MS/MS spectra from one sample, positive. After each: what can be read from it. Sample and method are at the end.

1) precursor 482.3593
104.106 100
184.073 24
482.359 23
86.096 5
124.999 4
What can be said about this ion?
Likely the lipid LPC O-16:0 (C24H52NO6P, [M+H]+). Retention time: 9.5 min.
Assigned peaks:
- 86.096 C5H12N+
- 104.106 C5H14NO+
- 184.073 C5H15NO4P+
- 482.359 C24H53NO6P+ precursor

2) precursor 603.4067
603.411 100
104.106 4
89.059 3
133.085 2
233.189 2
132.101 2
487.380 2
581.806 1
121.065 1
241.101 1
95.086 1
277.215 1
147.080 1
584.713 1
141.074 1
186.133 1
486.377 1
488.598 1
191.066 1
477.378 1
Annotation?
Small ions: 133.085 C6H13O3+, 132.101 C6H14NO2+, 104.106 C5H14NO+, 89.059 C4H9O2+. Retention time: 9.5 min.

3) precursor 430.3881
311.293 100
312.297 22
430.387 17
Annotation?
Tentative composition C25H52NO4+. Retention time: 9.5 min.
Assigned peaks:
- 311.293 C20H39O2+
- 430.387 C25H52NO4+ precursor
Structure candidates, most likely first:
- bis(2-hydroxyethyl)-methyl-(2-octadecanoyloxyethyl)azanium, CCCCCCCCCCCCCCCCCC(=O)OCC[N+](C)(CCO)CCO as [M]+: 23%
- 2-(2-prop-2-enoxyethoxy)ethyl octadecanoate, C=CCOCCOCCOC(=O)CCCCCCCCCCCCCCCCC as [M+NH4]+: 7%
- something else: 70%

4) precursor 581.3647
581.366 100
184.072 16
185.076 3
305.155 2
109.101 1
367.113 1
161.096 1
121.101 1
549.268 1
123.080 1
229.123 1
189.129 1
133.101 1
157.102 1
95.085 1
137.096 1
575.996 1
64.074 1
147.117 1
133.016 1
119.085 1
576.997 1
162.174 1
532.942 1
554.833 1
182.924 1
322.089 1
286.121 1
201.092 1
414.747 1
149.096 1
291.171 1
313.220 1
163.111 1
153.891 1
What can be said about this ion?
Small ions: 123.080 C8H11O+, 109.101 C8H13+. Retention time: 9.5 min.

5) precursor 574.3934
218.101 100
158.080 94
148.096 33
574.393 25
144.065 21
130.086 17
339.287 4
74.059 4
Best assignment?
Tentative formulas, best first: C30H56NO9+, score 0.82. If C30H56NO9+: fragments: 339.287 C21H39O3+, 218.101 C9H16NO5+, 158.080 C7H12NO3+. Retention time: 9.6 min.

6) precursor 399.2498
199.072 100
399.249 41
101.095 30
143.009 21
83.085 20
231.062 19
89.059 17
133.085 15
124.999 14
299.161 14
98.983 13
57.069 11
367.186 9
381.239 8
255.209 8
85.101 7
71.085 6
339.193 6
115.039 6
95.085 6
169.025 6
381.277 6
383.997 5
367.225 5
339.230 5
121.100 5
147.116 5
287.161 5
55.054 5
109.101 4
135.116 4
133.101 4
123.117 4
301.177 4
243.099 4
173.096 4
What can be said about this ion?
[M+H]+ of C18H39O7P, probably Tri(butoxyethyl)phosphate, CCCCOCCOP(=O)(OCCOCCCC)OCCOCCCC. This scan alone may not settle the call. Retention time: 9.6 min.
Assigned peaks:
- 55.054 C4H7+
- 57.069 C4H9+
- 71.085 C5H11+
- 83.085 C6H11+
- 85.101 C6H13+
- 89.059 C4H9O2+
- 95.085 C7H11+
- 98.983 H4O4P+
- 101.095 C6H13O+
- 109.101 C8H13+
- 115.039 C5H7O3+
- 121.100 C9H13+
- 124.999 C2H6O4P+
- 133.085 C6H13O3+
- 135.116 C10H15+
- 143.009 C2H8O5P+
- 147.116 C11H15+
- 169.025 C4H10O5P+
- 199.072 C6H16O5P+
- 231.062 C6H16O7P+
- 299.161 C12H28O6P+
- 399.249 C18H40O7P+ precursor
Structure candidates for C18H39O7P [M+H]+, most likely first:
- Tri(butoxyethyl)phosphate, CCCCOCCOP(=O)(OCCOCCCC)OCCOCCCC: 88%
- something else: 12%

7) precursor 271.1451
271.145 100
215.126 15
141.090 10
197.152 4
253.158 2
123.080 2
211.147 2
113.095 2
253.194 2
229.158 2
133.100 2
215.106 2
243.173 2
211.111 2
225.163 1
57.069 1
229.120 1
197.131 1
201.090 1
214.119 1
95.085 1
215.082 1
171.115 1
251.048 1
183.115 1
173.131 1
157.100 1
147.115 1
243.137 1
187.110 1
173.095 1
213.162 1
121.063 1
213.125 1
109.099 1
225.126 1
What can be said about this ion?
Tentative composition C14H24O3P+. The call may need more than this one scan. Retention time: 9.7 min.

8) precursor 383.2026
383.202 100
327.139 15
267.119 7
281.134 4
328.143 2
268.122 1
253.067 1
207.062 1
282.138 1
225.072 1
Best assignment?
[M+Na]+ of C18H32O7, probably Tributyl citrate, CCCCOC(=O)CC(O)(CC(=O)OCCCC)C(=O)OCCCC. Retention time: 9.7 min.
Assigned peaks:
- 207.062 C9H12NaO4+
- 253.067 C10H14NaO6+
- 267.119 C12H20NaO5+
- 281.134 C13H22NaO5+
- 327.139 C14H24NaO7+
- 383.202 C18H32NaO7+ precursor
Structure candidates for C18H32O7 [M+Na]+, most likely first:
- Tributyl citrate, CCCCOC(=O)CC(O)(CC(=O)OCCCC)C(=O)OCCCC: 86%
- tris(2-methylpropyl) 2-hydroxypropane-1,2,3-tricarboxylate, CC(C)COC(=O)CC(O)(CC(=O)OCC(C)C)C(=O)OCC(C)C: 6%
- something else: 8%

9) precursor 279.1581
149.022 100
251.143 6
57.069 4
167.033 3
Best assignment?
Likely formula C16H22O4 ([M+H]+, ion C16H23O4+). Class: Benzene and substituted derivatives. Retention time: 9.7 min.
Assigned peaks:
- 149.022 C8H5O3+
Structure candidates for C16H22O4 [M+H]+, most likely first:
- Dibutyl phthalate, CCCCOC(=O)c1ccccc1C(=O)OCCCC: 30%
- Diisobutyl phthalate, CC(C)COC(=O)c1ccccc1C(=O)OCC(C)C: 17%
- something else: 53%

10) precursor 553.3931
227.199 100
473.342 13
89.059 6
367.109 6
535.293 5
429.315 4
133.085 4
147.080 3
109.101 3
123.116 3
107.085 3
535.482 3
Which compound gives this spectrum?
Likely formula C28H56O10 ([M+H]+, ion C28H57O10+). This scan alone may not settle the call. Retention time: 9.8 min.
Assigned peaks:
- 89.059 C4H9O2+
- 227.199 C14H27O2+
Structure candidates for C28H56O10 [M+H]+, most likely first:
- CCCCCCCCCCCC(=O)OCCOCCOCCOCCOCCOCCOCCOCCO: 27%
- something else: 73%

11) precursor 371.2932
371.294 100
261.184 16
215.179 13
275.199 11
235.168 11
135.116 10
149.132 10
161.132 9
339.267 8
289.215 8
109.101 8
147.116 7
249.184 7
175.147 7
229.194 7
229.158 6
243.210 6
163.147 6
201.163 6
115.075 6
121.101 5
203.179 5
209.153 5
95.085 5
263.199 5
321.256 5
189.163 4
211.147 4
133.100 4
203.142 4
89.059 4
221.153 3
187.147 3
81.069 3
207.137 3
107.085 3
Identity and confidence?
[M+H-2H2O]+ of C25H42O4; probably Methyl Deoxycholate, COC(=O)CCC(C)C1CCC2C3CCC4CC(O)CCC4(C)C3CC(O)C12C or a near isomer. Class: Steroids and steroid derivatives. Retention time: 9.8 min.
Assigned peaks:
- 81.069 C6H9+
- 95.085 C7H11+
- 107.085 C8H11+
- 109.101 C8H13+
- 115.075 C6H11O2+
- 121.101 C9H13+
- 133.100 C10H13+
- 135.116 C10H15+
- 147.116 C11H15+
- 149.132 C11H17+
- 161.132 C12H17+
- 163.147 C12H19+
- 175.147 C13H19+
- 187.147 C14H19+
- 189.163 C14H21+
- 201.163 C15H21+
- 203.142 C14H19O+
- 203.179 C15H23+
- 207.137 C13H19O2+
- 209.153 C13H21O2+
- 211.147 C16H19+
- 215.179 C16H23+
- 221.153 C14H21O2+
- 229.158 C16H21O+
- 229.194 C17H25+
- 235.168 C15H23O2+
- 243.210 C18H27+
- 249.184 C16H25O2+
- 261.184 C17H25O2+
- 263.199 C17H27O2+
- 275.199 C18H27O2+
- 289.215 C19H29O2+
- 321.256 C24H33+
- 339.267 C24H35O+
- 371.294 C25H39O2+ precursor
Structure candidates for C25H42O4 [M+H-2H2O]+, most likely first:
- Methyl Deoxycholate, COC(=O)CCC(C)C1CCC2C3CCC4CC(O)CCC4(C)C3CC(O)C12C: 23%
- something else: 77%

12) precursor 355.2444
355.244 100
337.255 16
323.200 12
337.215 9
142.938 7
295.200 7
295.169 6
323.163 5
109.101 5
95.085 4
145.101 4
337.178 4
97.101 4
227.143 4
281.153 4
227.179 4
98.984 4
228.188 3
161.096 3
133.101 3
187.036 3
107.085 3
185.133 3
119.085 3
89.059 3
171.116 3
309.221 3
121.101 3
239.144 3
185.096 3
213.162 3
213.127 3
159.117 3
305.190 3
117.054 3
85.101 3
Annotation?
Small ions: 145.101 C11H13+, 133.101 C10H13+, 121.101 C9H13+, 119.085 C9H11+, 117.054 C5H9O3+, 109.101 C8H13+, 107.085 C8H11+, 97.101 C7H13+, 95.085 C7H11+, 89.059 C4H9O2+, 85.101 C6H13+. Retention time: 9.8 min.

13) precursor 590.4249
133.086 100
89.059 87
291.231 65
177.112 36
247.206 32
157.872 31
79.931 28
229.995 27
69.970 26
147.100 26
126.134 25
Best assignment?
[M+NH4]+ of C31H56O9; best candidate, uncertain: CCCCCCCCCc1ccc(OCCOCCOCCOCCOCCOCCOCCOCCO)cc1. Class: Phenol ethers. Retention time: 9.9 min.
Assigned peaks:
- 147.100 C7H15O3+
- 291.231 C19H31O2+
Structure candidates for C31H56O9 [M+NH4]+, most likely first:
- CCCCCCCCCc1ccc(OCCOCCOCCOCCOCCOCCOCCOCCO)cc1: 58%
- something else: 42%

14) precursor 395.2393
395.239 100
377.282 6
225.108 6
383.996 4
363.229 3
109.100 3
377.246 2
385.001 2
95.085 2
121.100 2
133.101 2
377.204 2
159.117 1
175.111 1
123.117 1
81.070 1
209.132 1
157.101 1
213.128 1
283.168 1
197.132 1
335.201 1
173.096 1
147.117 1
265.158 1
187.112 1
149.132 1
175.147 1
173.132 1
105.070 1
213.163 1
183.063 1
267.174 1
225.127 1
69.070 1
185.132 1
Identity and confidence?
Tentative composition C20H36NaO6+. This scan alone may not settle the call. Retention time: 10.1 min.
Assigned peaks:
- 69.070 C5H9+
- 81.070 C6H9+
- 95.085 C7H11+
- 105.070 C8H9+
- 109.100 C8H13+
- 121.100 C9H13+
- 123.117 C9H15+
- 133.101 C10H13+
- 147.117 C11H15+
- 149.132 C11H17+
- 157.101 C12H13+
- 159.117 C12H15+
- 173.096 C12H13O+
- 173.132 C13H17+
- 175.111 C12H15O+
- 175.147 C13H19+
- 183.063 C9H11O4+
- 185.132 C14H17+
- 197.132 C15H17+
- 209.132 C16H17+
- 213.163 C16H21+
- 225.108 C10H18NaO4+
- 395.239 C20H36NaO6+ precursor

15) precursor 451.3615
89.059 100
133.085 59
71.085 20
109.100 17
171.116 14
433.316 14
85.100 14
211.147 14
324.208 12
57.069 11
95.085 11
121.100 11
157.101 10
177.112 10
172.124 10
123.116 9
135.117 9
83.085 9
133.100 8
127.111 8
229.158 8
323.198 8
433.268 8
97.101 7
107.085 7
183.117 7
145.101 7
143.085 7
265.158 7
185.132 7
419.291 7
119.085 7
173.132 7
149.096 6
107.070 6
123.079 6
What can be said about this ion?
Likely formula C24H50O7 ([M+H]+, ion C24H51O7+). Retention time: 10.2 min.
Assigned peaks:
- 57.069 C4H9+
- 71.085 C5H11+
- 83.085 C6H11+
- 85.100 C6H13+
- 95.085 C7H11+
- 97.101 C7H13+
- 107.070 C4H11O3+
- 107.085 C8H11+
- 109.100 C8H13+
- 119.085 C9H11+
- 121.100 C9H13+
- 123.079 C8H11O+
- 123.116 C9H15+
- 127.111 C8H15O+
- 133.100 C10H13+
- 135.117 C10H15+
- 143.085 C11H11+
- 145.101 C11H13+
- 149.096 C10H13O+
- 157.101 C12H13+
- 171.116 C13H15+
- 173.132 C13H17+
- 183.117 C14H15+
- 185.132 C14H17+
- 211.147 C16H19+
Structure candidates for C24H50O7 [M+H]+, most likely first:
- Hexaethylene glycol monododecyl ether, CCCCCCCCCCCCOCCOCCOCCOCCOCCOCCO: 46%
- CCCCCCCCCCCCC(O)COCCOCCOCCOCCOCCO: 3%
- something else: 51%

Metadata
Source given for the study: environmental samples
MS platform: LTQ Orbitrap Elite
Study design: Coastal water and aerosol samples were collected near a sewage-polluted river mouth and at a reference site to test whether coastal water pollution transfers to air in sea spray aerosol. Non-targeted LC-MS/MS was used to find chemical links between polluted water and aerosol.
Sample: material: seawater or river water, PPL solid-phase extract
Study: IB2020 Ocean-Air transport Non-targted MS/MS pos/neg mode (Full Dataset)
